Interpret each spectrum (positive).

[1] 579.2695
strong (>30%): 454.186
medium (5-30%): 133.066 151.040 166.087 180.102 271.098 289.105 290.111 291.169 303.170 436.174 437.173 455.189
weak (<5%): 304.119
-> Best ion formula, uncertain: C32H39N2O8+. (p = 0.51). It comes off at 4.1 min.
Annotated peaks: 454.186: C25H28NO7+ (loss of C7H11NO); 436.174: C25H26NO6+ (loss of C7H13NO2); 304.119: C16H18NO5+; 303.170: C17H23N2O3+; 291.169: C16H23N2O3+; 271.098: C16H15O4+; 180.102: C10H14NO2+; 166.087: C9H12NO2+; 151.040: C8H7O3+; 133.066: C9H9O+

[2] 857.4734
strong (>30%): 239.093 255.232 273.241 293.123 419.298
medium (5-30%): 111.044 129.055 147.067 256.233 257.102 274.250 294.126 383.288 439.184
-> Tentatively CCCCCC(CCCCCCCCCC(=O)O)OC1OC(C)C(O)C(O)C1OC1OC(C)C(O)C(O)C1OC1OC(C)C(OC2OC(C)C(O)C(O)C2O)C(O)C1O or a related isomer (C40H72O19, [M+H]+). (p = 0.52). It comes off at 4.1 min.
Annotated peaks: 439.184: C18H31O12+; 293.123: C12H21O8+; 273.241: C16H33O3+; 257.102: C12H17O6+; 255.232: C16H31O2+; 239.093: C12H15O5+; 147.067: C6H11O4+; 129.055: C6H9O3+; 111.044: C6H7O2+
Possible structures for C40H72O19 [M+H]+ (probability): Operculinic acid C, CCCCCC(CCCCCCCCCC(=O)O)OC1OC(C)C(O)C(O)C1OC1OC(C)C(OC2OC(C)C(OC3OC(C)C(O)C(O)C3O)C(O)C2O)C(O)C1O (15%); CCCCCC(CCCCCCCCCC(=O)O)OC1OC(C)C(O)C(O)C1OC1OC(C)C(O)C(O)C1OC1OC(C)C(OC2OC(C)C(O)C(O)C2O)C(O)C1O (8%); something else (77%)

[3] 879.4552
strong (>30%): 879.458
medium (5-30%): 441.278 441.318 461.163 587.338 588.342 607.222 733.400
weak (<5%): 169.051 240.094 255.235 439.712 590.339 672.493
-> C42H71O19+; most likely C42H70O19 as [M+H]+. No structure assigned. Class: Steroids and steroid derivatives. A better scan would help confirm this. (p = 0.88). It comes off at 4.1 min.
Annotated peaks: 879.458: precursor; 733.400: C36H61O15+ (loss of C6H10O4); 607.222: C26H39O16+; 587.338: C30H51O11+; 441.278: C31H37O2+; 169.051: C8H9O4+

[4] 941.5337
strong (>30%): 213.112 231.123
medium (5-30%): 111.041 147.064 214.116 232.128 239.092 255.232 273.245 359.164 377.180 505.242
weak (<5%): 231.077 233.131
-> C45H81O20+; most likely C45H80O20 as [M+H]+. No structure assigned. Class: Organooxygen compounds. (p = 0.85). It comes off at 4.7 min.
Annotated peaks: 505.242: C27H37O9+; 377.180: C17H29O9+; 359.164: C24H23O3+; 255.232: C16H31O2+; 239.092: C12H15O5+; 231.123: C11H19O5+; 213.112: C11H17O4+

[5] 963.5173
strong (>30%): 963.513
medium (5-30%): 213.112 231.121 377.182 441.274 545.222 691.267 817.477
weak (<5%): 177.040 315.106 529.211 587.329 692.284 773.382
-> C45H80NaO20+; most likely C45H80O20 as [M+Na]+. No structure assigned. Another ion of the same compound would help confirm this. (p = 0.82). It comes off at 4.7 min.
Annotated peaks: 963.513: precursor; 587.329: C26H51O14+; 377.182: C17H29O9+; 213.112: C11H17O4+; 177.040: C6H9O6+

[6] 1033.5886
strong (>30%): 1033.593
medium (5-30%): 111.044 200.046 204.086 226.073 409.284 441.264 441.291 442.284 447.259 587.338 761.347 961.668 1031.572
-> Ion formula C50H90NaO20+; adduct and structure open. Another ion of the same compound would help confirm this. It comes off at 5.6 min.

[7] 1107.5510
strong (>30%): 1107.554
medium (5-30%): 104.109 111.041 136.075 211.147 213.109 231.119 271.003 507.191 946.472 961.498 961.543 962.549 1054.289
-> Best ion formula, uncertain: C53H87O24+. A better scan would help confirm this. It comes off at 5.9 min.

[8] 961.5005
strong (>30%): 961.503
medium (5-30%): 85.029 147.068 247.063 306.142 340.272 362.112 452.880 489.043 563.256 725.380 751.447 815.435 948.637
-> Best ion formula, uncertain: C45H78NaO20+. Another ion of the same compound would help confirm this. (p = 0.69). It comes off at 6.0 min.
Annotated peaks: 961.503: precursor; 815.435: C39H68NaO16+ (loss of C6H10O4); 725.380: C30H61O19+; 563.256: C22H43O16+; 85.029: C4H5O2+

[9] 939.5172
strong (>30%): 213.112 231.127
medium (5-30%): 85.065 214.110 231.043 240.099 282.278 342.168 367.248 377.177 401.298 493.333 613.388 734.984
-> Best ion formula, uncertain: C45H79O20+. A better scan would help confirm this. (p = 0.71). It comes off at 6.0 min.
Annotated peaks: 493.333: C32H45O4+; 377.177: C24H25O4+; 367.248: C21H35O5+; 213.112: C11H17O4+; 85.065: C5H9O+
Possible structures for C45H78O20 [M+H]+ (probability): CCCCCC1CCCCCCCCCC(=O)OC2C(OC(C)C(O)C2OC(=O)C(C)C(C)O)OC2C(O)C(C)OC(OC3C(O1)OC(C)C(O)C3O)C2OC1OC(C)C(O)C(O)C1O (13%); Scammonin ii, CCCCCC1CCCCCCCCCC(=O)OC2C(OC3OC(C)C(O)C(O)C3O)C(C)OC(OC3C(OC(CO)C(O)C3O)OC3C(O1)OC(C)C(O)C3O)C2OC(=O)C(C)CC (11%); something else (76%)

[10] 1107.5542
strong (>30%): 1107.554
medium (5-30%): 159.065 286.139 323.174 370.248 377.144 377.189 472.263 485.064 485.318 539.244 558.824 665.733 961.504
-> C51H88NaO24+; most likely C51H88O24 as [M+Na]+. No structure assigned. Class: Organooxygen compounds. Another ion of the same compound would help confirm this. (p = 0.87). It comes off at 6.3 min.
Annotated peaks: 1107.554: precursor; 159.065: C7H11O4+

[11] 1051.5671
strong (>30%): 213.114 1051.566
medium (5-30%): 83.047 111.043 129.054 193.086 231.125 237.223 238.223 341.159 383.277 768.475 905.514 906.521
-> Best ion formula, uncertain: C51H87O22+. (p = 0.88). It comes off at 6.3 min.
Annotated peaks: 1051.566: precursor; 905.514: C45H77O18+ (loss of C6H10O4); 341.159: C17H25O7+; 237.223: C16H29O+; 231.125: C11H19O5+; 213.114: C11H17O4+; 193.086: C11H13O3+; 129.054: C6H9O3+; 111.043: C6H7O2+

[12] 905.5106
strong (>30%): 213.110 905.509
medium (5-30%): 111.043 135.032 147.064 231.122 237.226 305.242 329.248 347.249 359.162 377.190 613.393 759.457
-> Best ion formula, uncertain: C45H77O18+. A better scan would help confirm this. It comes off at 6.5 min.

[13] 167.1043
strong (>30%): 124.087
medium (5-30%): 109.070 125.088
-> Unassigned. It comes off at 8.9 min.

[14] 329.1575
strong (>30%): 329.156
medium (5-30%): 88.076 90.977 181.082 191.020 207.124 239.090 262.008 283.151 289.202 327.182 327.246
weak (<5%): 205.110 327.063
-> Precursor loses CH2O2 to 283.151. Small ions: 88.076 C4H10NO+. It comes off at 10.5 min.

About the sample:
Sample origin: Homo sapiens
Mass spectrometer: impact
Run details: method: C18 reverse phase, ESI positive, Maxis Impact HD; clinical group: healthy; material: feces; time: day 2; extract: ethanol-water (9:1)
Dataset: Malawi Legume Study
Accession: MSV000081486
